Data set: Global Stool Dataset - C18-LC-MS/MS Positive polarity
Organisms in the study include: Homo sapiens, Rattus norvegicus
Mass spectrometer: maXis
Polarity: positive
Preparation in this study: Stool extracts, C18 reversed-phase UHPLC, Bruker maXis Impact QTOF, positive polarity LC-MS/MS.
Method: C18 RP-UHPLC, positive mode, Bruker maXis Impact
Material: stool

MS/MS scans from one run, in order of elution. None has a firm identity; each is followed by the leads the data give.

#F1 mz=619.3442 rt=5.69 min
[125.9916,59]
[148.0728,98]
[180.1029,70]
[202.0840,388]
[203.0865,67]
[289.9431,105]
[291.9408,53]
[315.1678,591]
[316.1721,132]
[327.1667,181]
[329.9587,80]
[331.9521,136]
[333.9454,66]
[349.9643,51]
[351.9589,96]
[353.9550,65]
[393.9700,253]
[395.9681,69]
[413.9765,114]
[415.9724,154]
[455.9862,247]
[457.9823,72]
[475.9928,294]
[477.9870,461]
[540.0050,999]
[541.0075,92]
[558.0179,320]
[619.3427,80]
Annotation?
Best ion formula, uncertain: C33H48N4NaO6+. This spectrum alone may not be enough to confirm it. Some main peaks are unassigned, so the spectrum may be mixed.

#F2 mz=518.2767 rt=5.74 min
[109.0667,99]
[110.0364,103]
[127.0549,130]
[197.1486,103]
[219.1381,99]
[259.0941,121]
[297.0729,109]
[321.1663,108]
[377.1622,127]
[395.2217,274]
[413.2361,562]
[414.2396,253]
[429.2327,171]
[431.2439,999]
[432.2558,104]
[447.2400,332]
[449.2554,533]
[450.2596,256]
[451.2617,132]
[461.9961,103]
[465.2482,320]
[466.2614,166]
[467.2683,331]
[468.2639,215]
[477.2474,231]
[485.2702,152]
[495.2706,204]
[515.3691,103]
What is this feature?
Formula candidates: C29H41KN3O3+ 0.57. Top candidate: [M+K]+ of C29H41N3O3. Assuming C29H41KN3O3+: fragment formulas: 449.2554 C26H38KN2O2+, 431.2439 C26H36KN2O+, 413.2361 C26H34KN2+.

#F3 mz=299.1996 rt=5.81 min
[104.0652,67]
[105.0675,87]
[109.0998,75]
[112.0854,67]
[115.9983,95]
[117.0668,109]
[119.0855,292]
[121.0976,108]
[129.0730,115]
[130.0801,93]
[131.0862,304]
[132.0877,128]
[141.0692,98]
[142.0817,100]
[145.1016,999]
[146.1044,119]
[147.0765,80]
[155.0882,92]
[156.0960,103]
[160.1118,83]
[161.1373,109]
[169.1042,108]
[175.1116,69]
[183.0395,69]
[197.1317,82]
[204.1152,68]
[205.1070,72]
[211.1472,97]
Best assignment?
Fragments: 145.1016 C11H13+, 131.0862 C10H11+. Best ion formula, uncertain: C20H27O2+. Confidence 0.57.

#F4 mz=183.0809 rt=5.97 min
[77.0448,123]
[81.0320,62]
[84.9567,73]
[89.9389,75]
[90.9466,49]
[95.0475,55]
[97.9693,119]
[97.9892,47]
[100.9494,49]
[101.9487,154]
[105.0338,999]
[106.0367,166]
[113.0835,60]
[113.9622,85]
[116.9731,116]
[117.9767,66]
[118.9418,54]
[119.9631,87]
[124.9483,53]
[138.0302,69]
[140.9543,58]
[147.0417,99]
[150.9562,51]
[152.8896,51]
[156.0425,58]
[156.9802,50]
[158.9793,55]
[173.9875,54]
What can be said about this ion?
Neutral losses: C6H6 to 105.0338. Fragments: 105.0338 C7H5O+, 81.0320 C5H5O+. [M+H]+ of C13H10O; best candidate, uncertain: Benzophenone, O=C(c1ccccc1)c1ccccc1. Class: Benzene and substituted derivatives. Confidence 0.58.
Possible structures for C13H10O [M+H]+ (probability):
  Benzophenone, O=C(c1ccccc1)c1ccccc1 58%
  not listed 42%

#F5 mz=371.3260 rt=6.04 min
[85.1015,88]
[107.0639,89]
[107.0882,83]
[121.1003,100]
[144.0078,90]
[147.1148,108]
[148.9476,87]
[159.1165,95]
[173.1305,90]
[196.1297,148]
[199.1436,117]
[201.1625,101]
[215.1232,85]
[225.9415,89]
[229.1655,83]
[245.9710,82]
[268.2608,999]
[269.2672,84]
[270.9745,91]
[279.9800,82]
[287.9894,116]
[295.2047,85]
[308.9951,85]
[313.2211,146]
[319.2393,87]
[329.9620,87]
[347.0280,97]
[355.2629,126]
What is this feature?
Fragments: 268.2608 C17H34NO+, 201.1625 C15H21+, 199.1436 C10H19N2O2+, 159.1165 C12H15+, 121.1003 C9H13+, 85.1015 C6H13+. Best ion formula, uncertain: C21H43N2O3+. Confidence 0.53.

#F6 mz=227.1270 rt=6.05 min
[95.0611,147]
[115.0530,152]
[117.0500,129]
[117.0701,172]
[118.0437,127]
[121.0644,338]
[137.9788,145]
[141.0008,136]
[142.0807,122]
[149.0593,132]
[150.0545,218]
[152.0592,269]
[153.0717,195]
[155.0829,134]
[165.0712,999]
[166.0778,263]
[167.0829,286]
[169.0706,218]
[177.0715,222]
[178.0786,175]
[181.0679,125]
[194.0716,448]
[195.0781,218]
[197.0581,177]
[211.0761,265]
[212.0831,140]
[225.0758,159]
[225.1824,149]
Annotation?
Low-mass fragments fit 95.0611 C5H7N2+.

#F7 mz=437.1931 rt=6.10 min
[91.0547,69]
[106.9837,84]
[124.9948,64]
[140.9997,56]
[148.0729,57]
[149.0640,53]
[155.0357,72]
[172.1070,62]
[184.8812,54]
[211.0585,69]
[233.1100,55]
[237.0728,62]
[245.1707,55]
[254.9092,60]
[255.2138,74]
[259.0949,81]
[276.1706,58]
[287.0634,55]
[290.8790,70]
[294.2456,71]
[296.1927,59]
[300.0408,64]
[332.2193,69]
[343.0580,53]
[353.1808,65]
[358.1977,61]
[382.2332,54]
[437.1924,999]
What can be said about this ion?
Best ion formula, uncertain: C24H30NaO6+. Another ion of the same compound would help confirm this.

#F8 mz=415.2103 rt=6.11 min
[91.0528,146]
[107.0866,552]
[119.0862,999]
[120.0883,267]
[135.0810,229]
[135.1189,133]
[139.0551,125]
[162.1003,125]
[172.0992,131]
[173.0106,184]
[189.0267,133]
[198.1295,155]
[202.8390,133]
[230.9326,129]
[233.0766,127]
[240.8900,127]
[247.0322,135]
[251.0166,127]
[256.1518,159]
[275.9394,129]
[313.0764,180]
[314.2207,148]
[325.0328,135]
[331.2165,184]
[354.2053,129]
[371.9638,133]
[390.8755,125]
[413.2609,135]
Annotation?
Fragments: 135.0810 C9H11O+, 119.0862 C9H11+, 107.0866 C8H11+. Best ion formula, uncertain: C24H31O6+. Some main peaks are unassigned, so the spectrum may be mixed.

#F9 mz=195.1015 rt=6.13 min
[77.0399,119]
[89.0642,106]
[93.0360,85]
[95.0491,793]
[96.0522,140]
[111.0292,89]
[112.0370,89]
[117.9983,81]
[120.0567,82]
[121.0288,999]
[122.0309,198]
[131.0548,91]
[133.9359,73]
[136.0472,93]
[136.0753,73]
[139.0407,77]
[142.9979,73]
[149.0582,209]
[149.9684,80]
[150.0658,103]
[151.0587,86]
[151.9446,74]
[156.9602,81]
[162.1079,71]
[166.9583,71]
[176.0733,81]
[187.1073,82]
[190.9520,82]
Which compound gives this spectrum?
Peaks explained: 149.0582 C9H9O2+, 121.0288 C7H5O2+, 95.0491 C6H7O+. Ion C11H15O3+, likely [M+H]+ of C11H14O3; structure open. Confidence 0.72.
Possible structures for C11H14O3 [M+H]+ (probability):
  Butyl paraben, CCCCOC(=O)c1ccc(O)cc1 28%
  butyl 6-oxocyclohexa-1,3-diene-1-carboxylate, CCCCOC(=O)C1=CC=CCC1=O 7%
  not listed 65%

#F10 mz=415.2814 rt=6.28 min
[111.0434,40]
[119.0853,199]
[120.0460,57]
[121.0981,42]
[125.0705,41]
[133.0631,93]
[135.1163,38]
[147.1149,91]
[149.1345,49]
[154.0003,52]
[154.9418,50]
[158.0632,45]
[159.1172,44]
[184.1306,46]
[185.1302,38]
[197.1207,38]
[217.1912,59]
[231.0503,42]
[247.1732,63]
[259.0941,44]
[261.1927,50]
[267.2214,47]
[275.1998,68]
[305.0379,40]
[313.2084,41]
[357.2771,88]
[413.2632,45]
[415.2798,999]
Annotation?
Fragments: 259.0941 C13H16NaO4+, 159.1172 C12H15+, 119.0853 C9H11+. Best ion formula, uncertain: C24H40NaO4+. Confidence 0.66.
Possible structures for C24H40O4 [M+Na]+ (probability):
  Deoxycholic acid, CC(CCC(=O)O)C1CCC2C3CCC4CC(O)CCC4(C)C3CC(O)C12C 8%
  ChenoDeoxyCholic acid, CC(CCC(=O)O)C1CCC2C3C(O)CC4CC(O)CCC4(C)C3CCC12C 3%
  not listed 89%

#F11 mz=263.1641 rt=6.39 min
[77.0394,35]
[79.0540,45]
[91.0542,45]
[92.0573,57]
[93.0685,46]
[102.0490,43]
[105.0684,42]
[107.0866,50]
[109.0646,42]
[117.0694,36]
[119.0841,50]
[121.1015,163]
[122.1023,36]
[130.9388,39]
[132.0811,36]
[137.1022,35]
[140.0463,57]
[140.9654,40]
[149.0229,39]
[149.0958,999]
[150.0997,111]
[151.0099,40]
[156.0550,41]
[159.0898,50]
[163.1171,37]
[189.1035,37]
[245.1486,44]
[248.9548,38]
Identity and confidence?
Assigned ions: 149.0958 C10H13O+, 121.1015 C9H13+, 119.0841 C9H11+. Ion C16H23O3+, likely [M+H]+ of C16H22O3; structure open. Confidence 0.76.

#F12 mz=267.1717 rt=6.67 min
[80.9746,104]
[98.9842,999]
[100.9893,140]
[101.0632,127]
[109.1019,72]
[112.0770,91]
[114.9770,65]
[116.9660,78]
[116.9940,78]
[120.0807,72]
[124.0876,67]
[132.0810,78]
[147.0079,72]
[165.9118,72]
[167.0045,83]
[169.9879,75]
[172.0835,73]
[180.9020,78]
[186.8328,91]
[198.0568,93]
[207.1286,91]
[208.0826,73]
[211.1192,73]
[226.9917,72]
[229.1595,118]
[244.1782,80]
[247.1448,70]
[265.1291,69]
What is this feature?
Peaks explained: 109.1019 C8H13+, 98.9842 H4O4P+, 80.9746 H2O3P+. Best ion formula, uncertain: C12H28O4P+. Confidence 0.80.

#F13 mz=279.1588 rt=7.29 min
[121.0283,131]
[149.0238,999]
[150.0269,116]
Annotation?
Fragment formulas: 149.0238 C8H5O3+, 121.0283 C7H5O2+. [M+H]+ of C16H22O4; a weak lead is Dibutyl phthalate, CCCCOC(=O)c1ccccc1C(=O)OCCCC or something close to it. Confidence 0.52.
Possible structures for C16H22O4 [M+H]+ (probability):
  Dibutyl phthalate, CCCCOC(=O)c1ccccc1C(=O)OCCCC 52%
  Diisobutyl phthalate, CC(C)COC(=O)c1ccccc1C(=O)OCC(C)C 15%
  MEHP, CCCCC(CC)COC(=O)c1ccccc1C(=O)O 3%
  not listed 30%

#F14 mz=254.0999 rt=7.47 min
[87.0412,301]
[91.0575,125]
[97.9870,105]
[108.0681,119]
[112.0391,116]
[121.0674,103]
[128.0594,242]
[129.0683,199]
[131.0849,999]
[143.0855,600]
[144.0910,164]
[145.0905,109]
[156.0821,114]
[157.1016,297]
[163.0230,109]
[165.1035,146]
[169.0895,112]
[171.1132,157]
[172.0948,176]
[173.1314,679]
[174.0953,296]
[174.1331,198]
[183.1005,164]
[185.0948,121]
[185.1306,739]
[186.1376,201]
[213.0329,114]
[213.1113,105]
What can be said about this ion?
Low-mass fragments fit 143.0855 C11H11+, 112.0391 C5H6NO2+.

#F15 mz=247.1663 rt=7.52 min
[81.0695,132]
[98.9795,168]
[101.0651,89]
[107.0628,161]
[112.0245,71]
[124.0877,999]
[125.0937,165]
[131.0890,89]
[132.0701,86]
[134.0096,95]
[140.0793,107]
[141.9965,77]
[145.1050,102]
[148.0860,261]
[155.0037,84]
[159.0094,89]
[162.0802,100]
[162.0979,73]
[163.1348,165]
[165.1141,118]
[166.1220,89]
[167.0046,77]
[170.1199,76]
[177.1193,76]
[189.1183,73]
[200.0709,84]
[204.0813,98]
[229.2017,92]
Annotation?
Best ion formula, uncertain: C12H19N6+. This scan alone may not settle the call. Confidence 0.84.
